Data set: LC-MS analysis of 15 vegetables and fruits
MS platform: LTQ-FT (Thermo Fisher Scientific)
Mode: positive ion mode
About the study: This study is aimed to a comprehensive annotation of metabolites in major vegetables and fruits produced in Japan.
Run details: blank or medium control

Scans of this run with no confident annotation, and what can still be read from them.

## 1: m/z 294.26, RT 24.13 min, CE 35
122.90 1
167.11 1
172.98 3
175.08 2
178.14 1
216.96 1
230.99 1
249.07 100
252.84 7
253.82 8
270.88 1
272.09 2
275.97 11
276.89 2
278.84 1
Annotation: Ion formula probably C15H36NO4+. This spectrum alone may not be enough to confirm it.

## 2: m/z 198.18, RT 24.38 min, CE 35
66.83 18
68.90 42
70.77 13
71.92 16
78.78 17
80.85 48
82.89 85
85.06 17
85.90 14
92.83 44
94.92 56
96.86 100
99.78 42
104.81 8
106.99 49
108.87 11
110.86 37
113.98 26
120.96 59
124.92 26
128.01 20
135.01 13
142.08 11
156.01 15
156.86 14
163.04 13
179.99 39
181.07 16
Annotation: Ion formula probably C12H24NO+. This spectrum alone may not be enough to confirm it.

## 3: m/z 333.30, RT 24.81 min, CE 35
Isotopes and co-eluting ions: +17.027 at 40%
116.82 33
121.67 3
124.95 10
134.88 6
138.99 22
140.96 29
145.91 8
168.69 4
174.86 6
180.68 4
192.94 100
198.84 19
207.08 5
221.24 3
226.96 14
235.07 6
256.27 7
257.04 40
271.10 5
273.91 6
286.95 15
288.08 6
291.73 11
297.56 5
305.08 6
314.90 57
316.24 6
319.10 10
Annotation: Ion formula probably C19H41O4+. This spectrum alone may not be enough to confirm it.
